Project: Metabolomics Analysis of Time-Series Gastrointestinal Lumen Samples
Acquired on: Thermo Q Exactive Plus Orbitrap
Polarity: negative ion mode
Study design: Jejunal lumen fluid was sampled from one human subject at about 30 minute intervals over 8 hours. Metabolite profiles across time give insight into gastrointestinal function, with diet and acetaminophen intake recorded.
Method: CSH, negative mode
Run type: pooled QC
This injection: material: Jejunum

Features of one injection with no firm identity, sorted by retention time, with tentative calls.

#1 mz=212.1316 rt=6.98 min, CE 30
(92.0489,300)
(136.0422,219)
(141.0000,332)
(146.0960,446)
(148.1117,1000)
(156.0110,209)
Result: No confident match or formula.

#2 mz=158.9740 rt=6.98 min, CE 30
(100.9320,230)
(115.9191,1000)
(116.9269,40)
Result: Likely inorganic or metal-containing ion. Estimated probability 0.80.

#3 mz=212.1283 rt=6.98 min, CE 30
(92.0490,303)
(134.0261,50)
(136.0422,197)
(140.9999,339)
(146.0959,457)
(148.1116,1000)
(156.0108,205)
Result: Mass differences fit CH2O2 + H2O to 148.1116. The spectrum may be mixed.

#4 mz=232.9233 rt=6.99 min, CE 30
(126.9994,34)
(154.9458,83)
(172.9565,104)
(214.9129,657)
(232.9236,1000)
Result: Likely inorganic or metal-containing ion. Estimated probability 0.80.

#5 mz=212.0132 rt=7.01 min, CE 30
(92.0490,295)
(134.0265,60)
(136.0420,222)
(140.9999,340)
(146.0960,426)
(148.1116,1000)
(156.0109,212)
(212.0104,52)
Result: Unassigned. The spectrum may be mixed.

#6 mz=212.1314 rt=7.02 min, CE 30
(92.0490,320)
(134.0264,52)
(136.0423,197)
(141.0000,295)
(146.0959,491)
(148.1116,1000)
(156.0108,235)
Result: No annotation. The spectrum may be mixed.

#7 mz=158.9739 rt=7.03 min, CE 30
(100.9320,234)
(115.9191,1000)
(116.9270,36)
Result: Likely inorganic or metal-containing ion. Estimated probability 0.80.

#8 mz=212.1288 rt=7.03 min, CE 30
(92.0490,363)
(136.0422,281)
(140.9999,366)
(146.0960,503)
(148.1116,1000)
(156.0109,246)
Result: Mass differences fit CH2O2 + H2O to 148.1116. The spectrum may be mixed.

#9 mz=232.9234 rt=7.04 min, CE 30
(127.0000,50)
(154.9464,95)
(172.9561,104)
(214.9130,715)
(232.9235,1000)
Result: Likely inorganic or metal-containing ion. Estimated probability 0.80.

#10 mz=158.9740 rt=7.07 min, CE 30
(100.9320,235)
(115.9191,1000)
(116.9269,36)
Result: Likely inorganic or metal-containing ion. Estimated probability 0.80.

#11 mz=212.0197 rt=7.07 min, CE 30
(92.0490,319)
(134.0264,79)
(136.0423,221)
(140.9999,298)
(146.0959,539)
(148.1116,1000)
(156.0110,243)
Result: No confident match or formula. The spectrum may be mixed.

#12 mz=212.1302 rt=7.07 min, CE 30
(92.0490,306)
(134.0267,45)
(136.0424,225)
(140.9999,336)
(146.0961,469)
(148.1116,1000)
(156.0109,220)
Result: No annotation. The spectrum may be mixed.

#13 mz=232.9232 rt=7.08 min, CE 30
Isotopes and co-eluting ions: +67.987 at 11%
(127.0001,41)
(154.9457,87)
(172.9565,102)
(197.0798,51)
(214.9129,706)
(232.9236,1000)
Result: Likely inorganic or metal-containing ion. Estimated probability 0.80.

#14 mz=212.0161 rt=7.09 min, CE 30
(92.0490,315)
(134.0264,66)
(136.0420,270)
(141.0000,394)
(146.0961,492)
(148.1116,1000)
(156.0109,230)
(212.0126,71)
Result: Unassigned. The spectrum may be mixed.

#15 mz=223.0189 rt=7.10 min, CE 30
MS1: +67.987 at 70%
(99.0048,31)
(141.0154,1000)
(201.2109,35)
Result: Tentative formulas, best first: C5H7N2O8- (69% of fragment height).
